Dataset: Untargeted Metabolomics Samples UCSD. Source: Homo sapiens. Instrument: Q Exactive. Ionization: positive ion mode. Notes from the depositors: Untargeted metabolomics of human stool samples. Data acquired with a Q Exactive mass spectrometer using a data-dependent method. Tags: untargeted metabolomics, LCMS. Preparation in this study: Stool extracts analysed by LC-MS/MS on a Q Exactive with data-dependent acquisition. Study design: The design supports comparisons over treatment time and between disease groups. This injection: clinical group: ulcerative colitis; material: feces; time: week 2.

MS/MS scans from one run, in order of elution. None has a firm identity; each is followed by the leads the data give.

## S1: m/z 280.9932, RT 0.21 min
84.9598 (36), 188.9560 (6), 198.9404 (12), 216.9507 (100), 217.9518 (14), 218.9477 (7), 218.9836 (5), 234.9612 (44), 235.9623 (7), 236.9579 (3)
Reads as inorganic or metal-containing ion.

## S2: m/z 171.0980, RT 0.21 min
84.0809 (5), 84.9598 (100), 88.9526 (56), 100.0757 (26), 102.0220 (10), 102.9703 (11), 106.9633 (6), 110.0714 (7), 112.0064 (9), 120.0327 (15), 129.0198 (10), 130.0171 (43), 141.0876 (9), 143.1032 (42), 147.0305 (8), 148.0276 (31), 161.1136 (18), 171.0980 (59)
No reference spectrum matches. No formula scored well. Neutral losses: CO to 143.1032.

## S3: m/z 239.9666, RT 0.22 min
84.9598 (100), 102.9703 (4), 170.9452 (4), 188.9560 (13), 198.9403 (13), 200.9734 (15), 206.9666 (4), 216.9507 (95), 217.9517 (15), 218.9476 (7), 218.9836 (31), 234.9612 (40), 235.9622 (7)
Reads as inorganic or metal-containing ion.

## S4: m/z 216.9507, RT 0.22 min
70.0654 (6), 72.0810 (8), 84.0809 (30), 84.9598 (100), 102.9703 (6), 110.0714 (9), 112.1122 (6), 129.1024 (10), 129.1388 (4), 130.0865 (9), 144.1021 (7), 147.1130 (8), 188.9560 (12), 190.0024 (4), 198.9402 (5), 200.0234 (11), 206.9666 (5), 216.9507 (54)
Reads as inorganic or metal-containing ion. A better scan would help confirm this.

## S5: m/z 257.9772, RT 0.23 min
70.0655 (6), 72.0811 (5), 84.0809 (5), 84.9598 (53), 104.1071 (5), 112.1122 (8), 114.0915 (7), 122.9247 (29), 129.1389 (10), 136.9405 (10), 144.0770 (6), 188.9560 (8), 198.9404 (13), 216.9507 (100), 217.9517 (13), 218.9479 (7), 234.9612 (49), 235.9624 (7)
Reads as inorganic or metal-containing ion.

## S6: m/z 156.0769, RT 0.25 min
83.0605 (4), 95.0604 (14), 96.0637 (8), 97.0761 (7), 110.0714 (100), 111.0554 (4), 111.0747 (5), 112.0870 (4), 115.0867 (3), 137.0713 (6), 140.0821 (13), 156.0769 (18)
[M+H]+ of C6H9N3O2, probably histidine, NC(Cc1c[nH]cn1)C(=O)O. Class: Carboxylic acids and derivatives.
Candidates for C6H9N3O2 [M+H]+, with the chance of each: histidine, NC(Cc1c[nH]cn1)C(=O)O: 85%; none of these: 15%
Peak assignments: 95.0604 C5H7N2+ (loss of CH3NO2); 97.0761 C5H9N2+ (loss of CHNO2); 110.0714 C5H8N3+ histidine immonium; 112.0870 C5H10N3+ (loss of CO2); 156.0769 precursor

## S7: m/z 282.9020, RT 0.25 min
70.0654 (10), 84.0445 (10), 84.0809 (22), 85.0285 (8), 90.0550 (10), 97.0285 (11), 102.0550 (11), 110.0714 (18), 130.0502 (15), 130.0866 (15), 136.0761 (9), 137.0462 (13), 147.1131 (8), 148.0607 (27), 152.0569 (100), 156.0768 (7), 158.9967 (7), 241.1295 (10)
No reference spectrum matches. No formula scored well. Small ions: 70.0654 C4H8N+.

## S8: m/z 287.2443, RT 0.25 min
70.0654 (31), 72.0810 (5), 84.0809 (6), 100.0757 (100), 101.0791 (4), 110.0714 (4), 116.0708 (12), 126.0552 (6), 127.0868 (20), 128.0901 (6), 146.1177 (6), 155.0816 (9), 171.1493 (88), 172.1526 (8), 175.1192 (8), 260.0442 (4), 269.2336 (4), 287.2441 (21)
Tentatively N1,N12-Diacetylspermine, CC(=O)NCCCNCCCCNCCCNC(C)=O (C14H30N4O2, [M+H]+). Class: Carboximidic acids and derivatives.
Candidates for C14H30N4O2 [M+H]+, with the chance of each: N1,N12-Diacetylspermine, CC(=O)NCCCNCCCCNCCCNC(C)=O: 70%; none of these: 30%
Peak assignments: 70.0654 C4H8N+; 72.0810 C4H10N+; 84.0809 C5H10N+; 100.0757 C5H10NO+ (loss of C9H21N3O); 110.0714 C5H8N3+ (loss of C9H23NO2); 116.0708 C5H10NO2+ (loss of C9H21N3); 126.0552 C6H8NO2+ (loss of C8H23N3); 127.0868 C6H11N2O+ (loss of C8H20N2O); 146.1177 C7H16NO2+ (loss of C7H15N3); 155.0816 C7H11N2O2+ (loss of C7H20N2); 171.1493 C9H19N2O+ (loss of C5H12N2O); 175.1192 C6H15N4O2+ (loss of C8H16); 269.2336 C14H29N4O+ (loss of H2O); 287.2441 precursor

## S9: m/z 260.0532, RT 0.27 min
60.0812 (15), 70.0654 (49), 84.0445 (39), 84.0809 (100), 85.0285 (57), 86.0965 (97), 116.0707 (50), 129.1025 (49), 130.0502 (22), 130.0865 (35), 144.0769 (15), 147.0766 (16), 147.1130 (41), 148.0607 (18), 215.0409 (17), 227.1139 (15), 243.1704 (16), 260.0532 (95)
Best ion formula, uncertain: C8H15KNO6+. This ion alone may not settle the call.
Peak assignments: 60.0812 C3H10N+ (loss of C5H5KO6); 70.0654 C4H8N+ (loss of C4H7KO6); 84.0445 C4H6NO+ (loss of C4H9KO5); 84.0809 C5H10N+ (loss of C3H5KO6); 85.0285 C4H5O2+ (loss of C4H10KNO4); 86.0965 C5H12N+ (loss of C3H3KO6); 116.0707 C5H10NO2+ (loss of C3H5KO4); 130.0502 C5H8NO3+ (loss of C3H7KO3); 130.0865 C6H12NO2+ (loss of C2H3KO4); 148.0607 C5H10NO4+ (loss of C3H5KO2); 260.0532 precursor

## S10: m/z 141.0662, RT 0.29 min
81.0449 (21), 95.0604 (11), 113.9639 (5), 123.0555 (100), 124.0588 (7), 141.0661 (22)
Tentatively imidazole propionate, O=C(O)CCc1c[nH]cn1 (C6H8N2O2, [M+H]+). Class: Azoles.
Candidates for C6H8N2O2 [M+H]+, with the chance of each: imidazole propionate, O=C(O)CCc1c[nH]cn1: 53%; 2-(1,2-dihydropyrazin-2-yl)acetic acid, O=C(O)CC1C=NC=CN1: 5%; none of these: 42%
Peak assignments: 81.0449 C4H5N2+ (loss of C2H4O2); 95.0604 C5H7N2+ (loss of CH2O2); 123.0555 C6H7N2O+ (loss of H2O); 141.0661 precursor

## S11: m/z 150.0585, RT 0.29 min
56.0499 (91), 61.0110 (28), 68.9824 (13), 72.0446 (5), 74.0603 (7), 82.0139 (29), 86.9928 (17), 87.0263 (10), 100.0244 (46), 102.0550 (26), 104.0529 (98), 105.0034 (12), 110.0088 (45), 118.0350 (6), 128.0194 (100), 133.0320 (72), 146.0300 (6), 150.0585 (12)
[M+H]+ of C5H11NO2S, probably Methionine, CSCCC(N)C(=O)O. Class: Carboxylic acids and derivatives.
Candidates for C5H11NO2S [M+H]+, with the chance of each: Methionine, CSCCC(N)C(=O)O: 78%; none of these: 22%
Peak assignments: 56.0499 C3H6N+ (loss of C2H6O2S); 61.0110 C2H5S+ (loss of C3H7NO2); 72.0446 C3H6NO+ (loss of C2H6OS); 74.0603 C3H8NO+ (loss of C2H4OS); 87.0263 C4H7S+ (loss of CH5NO2); 102.0550 C4H8NO2+ (loss of CH4S); 104.0529 C4H10NS+ (loss of CH2O2); 133.0320 C5H9O2S+ (loss of NH3); 150.0585 precursor

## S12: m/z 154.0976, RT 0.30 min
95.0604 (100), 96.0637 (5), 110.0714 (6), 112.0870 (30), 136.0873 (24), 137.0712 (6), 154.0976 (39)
[M+H]+ of C7H11N3O, probably N-Acetylhistamine, CC(=O)NCCc1c[nH]cn1.
Candidates for C7H11N3O [M+H]+, with the chance of each: N-Acetylhistamine, CC(=O)NCCc1c[nH]cn1: 88%; none of these: 12%
Peak assignments: 95.0604 C5H7N2+ (loss of C2H5NO); 110.0714 C5H8N3+ (loss of C2H4O); 112.0870 C5H10N3+ (loss of C2H2O); 136.0873 C7H10N3+ (loss of H2O); 137.0712 C7H9N2O+ (loss of NH3); 154.0976 precursor

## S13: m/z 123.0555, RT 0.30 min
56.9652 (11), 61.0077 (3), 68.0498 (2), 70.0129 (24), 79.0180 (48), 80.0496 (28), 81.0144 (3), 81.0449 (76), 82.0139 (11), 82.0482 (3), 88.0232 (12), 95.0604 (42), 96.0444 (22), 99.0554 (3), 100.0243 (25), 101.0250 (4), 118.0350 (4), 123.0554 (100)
Ion C6H7N2O+, likely [M+H]+ of C6H6N2O; structure open.
Candidates, with the chance of each: 2-Acetylpyrazine, CC(=O)c1cnccn1 as [M+H]+: 40%; imidazole propionate, O=C(O)CCc1c[nH]cn1 as [M+H-H2O]+: 7%; none of these: 53%
Peak assignments: 79.0180 C5H3O+ (loss of CH4N2); 80.0496 C5H6N+ (loss of HNCO); 81.0449 C4H5N2+ (loss of C2H2O); 95.0604 C5H7N2+ (loss of CO); 96.0444 C5H6NO+ (loss of HCN); 123.0554 precursor

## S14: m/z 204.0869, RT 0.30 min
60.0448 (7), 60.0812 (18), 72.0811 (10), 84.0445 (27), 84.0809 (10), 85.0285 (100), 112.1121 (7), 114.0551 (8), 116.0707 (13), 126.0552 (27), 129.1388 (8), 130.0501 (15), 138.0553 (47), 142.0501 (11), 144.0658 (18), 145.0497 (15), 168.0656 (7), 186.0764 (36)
Tentatively N-acetylglucosamine, CC(=O)NC1C(O)OC(CO)C(O)C1O (C8H15NO6, [M+H-H2O]+). Class: Organooxygen compounds.
Candidates, with the chance of each: N-acetylglucosamine, CC(=O)NC1C(O)OC(CO)C(O)C1O as [M+H-H2O]+: 55%; N-Acetyl-glucopyranosylamine, CC(=O)NC1OC(CO)C(O)C(O)C1O as [M+H-H2O]+: 9%; CC1=NC2C(O1)OC(CO)C(O)C2O as [M+H]+: 3%; none of these: 33%
Peak assignments: 60.0448 C2H6NO+ (loss of C6H8O4); 60.0812 C3H10N+ (loss of C5H4O5); 72.0811 C4H10N+ (loss of C4H4O5); 84.0445 C4H6NO+ (loss of C4H8O4); 84.0809 C5H10N+ (loss of C3H4O5); 85.0285 C4H5O2+ (loss of C4H9NO3); 114.0551 C5H8NO2+ (loss of C3H6O3); 116.0707 C5H10NO2+ (loss of C3H4O3); 126.0552 C6H8NO2+ (loss of C2H6O3); 130.0501 C5H8NO3+ (loss of C3H6O2); 138.0553 C7H8NO2+ (loss of CH6O3); 142.0501 C6H8NO3+ (loss of C2H6O2); 144.0658 C6H10NO3+ (loss of C2H4O2); 145.0497 C6H9O4+ (loss of C2H5NO); 168.0656 C8H10NO3+ (loss of 2 H2O); 186.0764 C8H12NO4+ (loss of H2O)

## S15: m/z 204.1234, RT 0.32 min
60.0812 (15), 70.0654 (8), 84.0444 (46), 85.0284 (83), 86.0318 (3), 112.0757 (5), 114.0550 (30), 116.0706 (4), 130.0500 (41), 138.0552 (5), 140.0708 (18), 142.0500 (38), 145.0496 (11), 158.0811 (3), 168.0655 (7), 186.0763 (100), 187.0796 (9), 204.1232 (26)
Composition C9H18NO4+; not identified further.
Peak assignments: 60.0812 C3H10N+ (loss of C6H8O4); 70.0654 C4H8N+ (loss of C5H10O4); 84.0444 C4H6NO+ (loss of C5H12O3); 85.0284 C4H5O2+ (loss of C5H13NO2); 112.0757 C6H10NO+ (loss of C3H8O3); 114.0550 C5H8NO2+ (loss of C4H10O2); 116.0706 C5H10NO2+ (loss of C4H8O2); 130.0500 C5H8NO3+ (loss of C4H10O); 138.0552 C7H8NO2+ (loss of C2H10O2); 140.0708 C7H10NO2+ (loss of C2H8O2); 142.0500 C6H8NO3+ (loss of C3H10O); 145.0496 C6H9O4+ (loss of C3H9N); 204.1232 precursor
